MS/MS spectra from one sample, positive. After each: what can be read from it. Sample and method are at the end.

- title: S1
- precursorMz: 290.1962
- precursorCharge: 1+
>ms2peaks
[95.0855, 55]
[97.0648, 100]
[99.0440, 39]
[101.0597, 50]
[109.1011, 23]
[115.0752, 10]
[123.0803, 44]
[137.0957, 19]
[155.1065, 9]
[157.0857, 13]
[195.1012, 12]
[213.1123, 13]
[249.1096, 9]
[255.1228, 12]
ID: Assigned ions: 97.0648 C6H9O+, 95.0855 C7H11+. Ion C14H28NO5+, likely [M+NH4]+ of C14H24O5; structure open. Estimated probability 0.88. Retention time: 5.6 min.

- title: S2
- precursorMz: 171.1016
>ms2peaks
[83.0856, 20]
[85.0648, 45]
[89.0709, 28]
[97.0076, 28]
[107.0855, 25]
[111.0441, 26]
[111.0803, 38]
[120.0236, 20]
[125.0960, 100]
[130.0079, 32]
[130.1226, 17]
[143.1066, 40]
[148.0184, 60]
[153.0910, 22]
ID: Ion C9H15O3+, likely [M+H]+ of C9H14O3; structure open. Estimated probability 0.81. Retention time: 5.6 min.

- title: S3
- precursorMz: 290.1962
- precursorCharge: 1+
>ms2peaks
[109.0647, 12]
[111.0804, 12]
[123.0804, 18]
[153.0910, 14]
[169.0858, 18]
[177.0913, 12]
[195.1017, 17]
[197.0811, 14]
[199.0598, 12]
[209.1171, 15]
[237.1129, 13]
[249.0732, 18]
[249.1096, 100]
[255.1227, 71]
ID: Best ion formula, uncertain: C14H28NO5+. This ion alone may not settle the call. Much of the strong signal is not assigned to this ion. Retention time: 5.0 min.

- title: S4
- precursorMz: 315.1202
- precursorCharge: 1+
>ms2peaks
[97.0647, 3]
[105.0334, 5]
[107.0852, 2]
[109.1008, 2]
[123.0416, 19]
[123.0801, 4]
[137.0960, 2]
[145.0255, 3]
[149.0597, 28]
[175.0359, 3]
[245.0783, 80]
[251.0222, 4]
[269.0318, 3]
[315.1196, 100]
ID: Best ion formula, uncertain: C16H20NaO5+. Estimated probability 0.59. Retention time: 5.7 min.

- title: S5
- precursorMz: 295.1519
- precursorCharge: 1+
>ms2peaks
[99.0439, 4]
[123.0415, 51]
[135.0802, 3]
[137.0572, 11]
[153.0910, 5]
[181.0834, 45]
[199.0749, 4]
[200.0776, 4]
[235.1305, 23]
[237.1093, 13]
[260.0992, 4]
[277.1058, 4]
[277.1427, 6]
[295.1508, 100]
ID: Ion C14H24NaO5+, likely [M+Na]+ of C14H24O5; structure open. This ion alone may not settle the call. Estimated probability 0.85. Retention time: 5.6 min.

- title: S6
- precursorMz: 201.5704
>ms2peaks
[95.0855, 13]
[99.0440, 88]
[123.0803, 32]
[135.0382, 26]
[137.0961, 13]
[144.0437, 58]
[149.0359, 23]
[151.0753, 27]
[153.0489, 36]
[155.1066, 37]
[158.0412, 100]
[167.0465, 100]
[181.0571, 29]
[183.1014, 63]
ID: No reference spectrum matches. No confident formula. Retention time: 5.2 min.

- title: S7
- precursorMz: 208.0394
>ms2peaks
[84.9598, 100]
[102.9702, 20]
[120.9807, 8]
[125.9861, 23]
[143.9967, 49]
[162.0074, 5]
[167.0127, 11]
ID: Reads as calcium adduct ion (CaC7H10N3O2+). Estimated probability 0.80. Retention time: 4.9 min.

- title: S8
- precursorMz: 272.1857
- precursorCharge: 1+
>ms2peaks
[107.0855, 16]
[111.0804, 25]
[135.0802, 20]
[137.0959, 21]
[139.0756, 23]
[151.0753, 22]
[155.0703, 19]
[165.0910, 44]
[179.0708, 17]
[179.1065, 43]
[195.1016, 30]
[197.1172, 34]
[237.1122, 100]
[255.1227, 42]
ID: Ion C14H26NO4+, likely [M+NH4]+ of C14H22O4; structure open. This scan alone may not settle the call. Estimated probability 0.93. Retention time: 5.4 min.

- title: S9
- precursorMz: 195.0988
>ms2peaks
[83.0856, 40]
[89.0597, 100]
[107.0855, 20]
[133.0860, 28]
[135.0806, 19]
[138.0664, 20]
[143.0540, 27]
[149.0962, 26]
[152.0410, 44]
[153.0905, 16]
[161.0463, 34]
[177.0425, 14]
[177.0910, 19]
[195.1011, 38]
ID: Best ion formula, uncertain: C9H16NaO3+. This spectrum alone may not be enough to confirm it. Estimated probability 0.70. Retention time: 5.3 min.

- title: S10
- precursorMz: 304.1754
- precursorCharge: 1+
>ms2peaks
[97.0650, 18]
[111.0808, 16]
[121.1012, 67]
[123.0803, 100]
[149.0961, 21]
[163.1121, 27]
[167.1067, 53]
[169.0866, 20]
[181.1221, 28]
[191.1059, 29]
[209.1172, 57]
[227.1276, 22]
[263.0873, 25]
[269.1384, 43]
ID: Likely CCC(C)(C(=O)CC1C(=O)OC(C)(O)C1C)C(=O)OC or a close isomer (C14H22O6, [M+NH4]+). Estimated probability 0.75. Retention time: 5.2 min.
Possible structures for C14H22O6 [M+NH4]+ (probability): CCC(C)(C(=O)CC1C(=O)OC(C)(O)C1C)C(=O)OC: 0.11 | something else: 0.89

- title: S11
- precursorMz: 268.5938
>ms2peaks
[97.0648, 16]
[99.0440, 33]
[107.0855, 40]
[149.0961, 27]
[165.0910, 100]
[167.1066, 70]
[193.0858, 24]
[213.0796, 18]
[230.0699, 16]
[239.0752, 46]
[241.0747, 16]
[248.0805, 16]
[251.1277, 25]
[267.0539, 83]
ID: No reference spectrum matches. No confident formula. Retention time: 5.3 min.

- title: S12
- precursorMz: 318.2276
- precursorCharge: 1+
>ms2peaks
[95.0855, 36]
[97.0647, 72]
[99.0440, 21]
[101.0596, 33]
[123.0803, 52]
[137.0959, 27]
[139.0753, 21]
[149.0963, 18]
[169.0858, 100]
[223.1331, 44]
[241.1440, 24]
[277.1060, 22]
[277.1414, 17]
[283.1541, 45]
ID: Best ion formula, uncertain: C16H32NO5+. This spectrum alone may not be enough to confirm it. Estimated probability 0.72. Retention time: 5.6 min.

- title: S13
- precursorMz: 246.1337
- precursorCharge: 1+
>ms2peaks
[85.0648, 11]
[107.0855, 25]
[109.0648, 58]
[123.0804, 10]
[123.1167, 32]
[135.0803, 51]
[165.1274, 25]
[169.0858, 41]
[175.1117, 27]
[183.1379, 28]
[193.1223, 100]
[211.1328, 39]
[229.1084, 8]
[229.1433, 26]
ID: Ion C11H20NO5+, likely [M+NH4]+ of C11H16O5; structure open. Retention time: 5.3 min.

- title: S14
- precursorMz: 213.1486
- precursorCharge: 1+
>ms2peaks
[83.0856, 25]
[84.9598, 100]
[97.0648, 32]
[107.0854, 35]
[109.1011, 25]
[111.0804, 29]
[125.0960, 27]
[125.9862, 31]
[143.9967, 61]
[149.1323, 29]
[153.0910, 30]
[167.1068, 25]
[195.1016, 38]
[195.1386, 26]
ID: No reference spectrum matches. No confident formula. Losses from the precursor: H2O to 195.1386, C2H6O to 167.1068, CH2O2 + H2O to 149.1323. By mass alone: 153.0910 C9H13O2+, 107.0854 C8H11+, 97.0648 C6H9O+. Retention time: 5.6 min.

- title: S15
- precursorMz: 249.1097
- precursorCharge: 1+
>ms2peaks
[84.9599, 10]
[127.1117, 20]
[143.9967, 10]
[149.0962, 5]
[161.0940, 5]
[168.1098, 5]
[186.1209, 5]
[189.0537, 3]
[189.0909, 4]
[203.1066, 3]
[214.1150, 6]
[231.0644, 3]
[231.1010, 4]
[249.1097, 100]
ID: Composition C12H18NaO4+; not identified further. This ion alone may not settle the call. Retention time: 5.0 min.

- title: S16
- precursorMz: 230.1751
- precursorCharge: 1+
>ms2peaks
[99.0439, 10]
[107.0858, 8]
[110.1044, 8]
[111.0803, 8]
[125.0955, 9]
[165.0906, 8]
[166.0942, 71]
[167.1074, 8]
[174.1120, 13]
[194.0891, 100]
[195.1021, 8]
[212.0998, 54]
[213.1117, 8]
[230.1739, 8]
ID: Best ion formula, uncertain: C12H24NO3+. Much of the strong signal is not assigned to this ion. Retention time: 4.8 min.

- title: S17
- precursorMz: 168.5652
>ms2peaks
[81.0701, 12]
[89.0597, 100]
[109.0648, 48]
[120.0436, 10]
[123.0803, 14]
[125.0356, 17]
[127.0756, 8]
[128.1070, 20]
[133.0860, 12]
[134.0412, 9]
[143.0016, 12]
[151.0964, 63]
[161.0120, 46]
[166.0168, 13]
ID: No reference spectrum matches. No confident formula. Retention time: 4.4 min.

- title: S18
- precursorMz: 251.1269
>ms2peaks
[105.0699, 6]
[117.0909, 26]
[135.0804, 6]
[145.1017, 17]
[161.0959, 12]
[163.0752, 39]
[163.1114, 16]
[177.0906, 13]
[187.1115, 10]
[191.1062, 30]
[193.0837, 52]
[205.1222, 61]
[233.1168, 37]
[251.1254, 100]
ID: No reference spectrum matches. No confident formula. Losses from the precursor: H2O to 233.1168, CH2O2 to 205.1222, C2H4O2 to 191.1062, CH2O2 + H2O to 187.1115. By mass alone: 163.1114 C11H15O+, 135.0804 C9H11O+, 117.0909 C6H13O2+. Retention time: 4.6 min.

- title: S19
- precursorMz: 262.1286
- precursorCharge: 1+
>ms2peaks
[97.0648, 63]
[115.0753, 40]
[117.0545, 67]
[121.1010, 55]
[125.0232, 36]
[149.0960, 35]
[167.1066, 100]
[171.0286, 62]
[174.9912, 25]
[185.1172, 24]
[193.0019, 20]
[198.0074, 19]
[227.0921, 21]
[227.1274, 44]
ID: Best ion formula, uncertain: C11H20NO6+. This spectrum alone may not be enough to confirm it. Estimated probability 0.72. Retention time: 4.9 min.

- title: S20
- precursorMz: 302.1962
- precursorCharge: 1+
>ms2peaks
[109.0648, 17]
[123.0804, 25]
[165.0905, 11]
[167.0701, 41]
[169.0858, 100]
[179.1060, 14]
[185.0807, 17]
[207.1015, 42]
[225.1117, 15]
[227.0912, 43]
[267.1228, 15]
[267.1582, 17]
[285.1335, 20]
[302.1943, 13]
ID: Best ion formula, uncertain: C15H28NO5+. Estimated probability 0.75. Retention time: 5.5 min.

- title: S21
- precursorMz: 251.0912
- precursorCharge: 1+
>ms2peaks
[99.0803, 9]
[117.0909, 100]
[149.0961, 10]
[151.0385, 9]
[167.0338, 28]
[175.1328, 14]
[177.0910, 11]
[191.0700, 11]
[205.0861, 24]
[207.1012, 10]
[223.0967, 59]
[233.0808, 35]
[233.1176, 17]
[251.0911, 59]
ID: Assigned ions: 233.0808 C13H13O4+, 223.0967 C12H15O4+. Composition C13H15O5+; not identified further. Estimated probability 0.99. Retention time: 4.5 min.

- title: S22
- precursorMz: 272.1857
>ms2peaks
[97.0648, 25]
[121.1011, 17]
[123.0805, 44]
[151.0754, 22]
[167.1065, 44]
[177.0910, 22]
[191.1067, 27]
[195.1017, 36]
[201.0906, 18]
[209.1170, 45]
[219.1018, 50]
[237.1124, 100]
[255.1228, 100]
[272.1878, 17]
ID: Ion C14H26NO4+, likely [M+NH4]+ of C14H22O4; structure open. Estimated probability 0.73. Retention time: 5.1 min.

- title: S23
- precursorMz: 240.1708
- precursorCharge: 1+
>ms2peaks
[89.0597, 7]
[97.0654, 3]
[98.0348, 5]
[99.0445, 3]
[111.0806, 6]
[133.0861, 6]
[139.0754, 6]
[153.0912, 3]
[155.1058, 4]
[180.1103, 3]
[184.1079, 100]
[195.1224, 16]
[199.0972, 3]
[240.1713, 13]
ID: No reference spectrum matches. Formula candidates: C12H22N3O2+ (50% of fragment height). Losses from the precursor: C4H8 to 184.1079. By mass alone: 139.0754 C8H11O2+, 111.0806 C7H11O+, 89.0597 C4H9O2+. Retention time: 5.0 min.

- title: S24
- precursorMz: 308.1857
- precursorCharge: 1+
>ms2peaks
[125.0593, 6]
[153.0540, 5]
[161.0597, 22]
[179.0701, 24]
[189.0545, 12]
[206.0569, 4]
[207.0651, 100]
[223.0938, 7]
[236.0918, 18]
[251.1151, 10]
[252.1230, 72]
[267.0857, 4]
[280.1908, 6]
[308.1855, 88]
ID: Assigned ions: 252.1230 C13H18NO4+, 207.0651 C11H11O4+, 179.0701 C10H11O3+, 161.0597 C10H9O2+. Best ion formula, uncertain: C17H26NO4+. Estimated probability 0.68. Retention time: 4.9 min.

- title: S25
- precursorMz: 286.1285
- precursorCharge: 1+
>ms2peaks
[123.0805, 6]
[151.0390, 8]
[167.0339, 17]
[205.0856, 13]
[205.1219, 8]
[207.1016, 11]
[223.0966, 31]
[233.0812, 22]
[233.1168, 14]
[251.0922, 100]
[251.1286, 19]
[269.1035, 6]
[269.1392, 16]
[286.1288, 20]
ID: Main product ions: 233.0812 C13H13O4+, 223.0966 C12H15O4+, 205.0856 C12H13O3+, 167.0339 C8H7O4+. Best ion formula, uncertain: C13H20NO6+. Retention time: 5.7 min.

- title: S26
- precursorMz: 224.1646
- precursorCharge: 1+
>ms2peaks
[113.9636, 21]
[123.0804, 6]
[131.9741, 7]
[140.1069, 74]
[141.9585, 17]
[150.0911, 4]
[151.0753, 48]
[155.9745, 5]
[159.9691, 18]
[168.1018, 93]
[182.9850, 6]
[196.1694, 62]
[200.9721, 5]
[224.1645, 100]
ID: Ion C13H22NO2+, likely [M+H]+ of C13H21NO2; structure open. Estimated probability 0.78. Retention time: 5.3 min.

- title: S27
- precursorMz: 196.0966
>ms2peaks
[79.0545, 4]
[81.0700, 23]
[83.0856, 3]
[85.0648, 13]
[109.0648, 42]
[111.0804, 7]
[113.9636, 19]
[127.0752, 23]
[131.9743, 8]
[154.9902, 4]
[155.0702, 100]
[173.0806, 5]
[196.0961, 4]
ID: Main product ions: 155.0702 C8H11O3+, 127.0752 C7H11O2+, 111.0804 C7H11O+, 109.0648 C7H9O+, 85.0648 C5H9O+, 81.0700 C6H9+. Best ion formula, uncertain: C10H14NO3+. Estimated probability 0.67. Retention time: 4.5 min.

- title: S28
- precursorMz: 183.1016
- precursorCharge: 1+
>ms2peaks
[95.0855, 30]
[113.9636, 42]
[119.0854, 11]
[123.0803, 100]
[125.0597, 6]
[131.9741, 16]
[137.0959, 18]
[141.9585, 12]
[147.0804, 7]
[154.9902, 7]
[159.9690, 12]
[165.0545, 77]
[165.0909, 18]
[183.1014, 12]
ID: Ion C10H15O3+, likely [M+H]+ of C10H14O3; structure open. Estimated probability 0.77. Retention time: 5.4 min.

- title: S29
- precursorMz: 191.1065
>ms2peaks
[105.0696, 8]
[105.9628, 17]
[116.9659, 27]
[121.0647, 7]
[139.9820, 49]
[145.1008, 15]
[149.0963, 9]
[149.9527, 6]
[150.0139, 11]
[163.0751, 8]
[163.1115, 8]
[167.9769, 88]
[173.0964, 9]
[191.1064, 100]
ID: Composition C12H15O2+; not identified further. Much of the strong signal is not assigned to this ion. Retention time: 5.7 min.

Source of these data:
Instrument: Q Exactive
Run type: blank
Title: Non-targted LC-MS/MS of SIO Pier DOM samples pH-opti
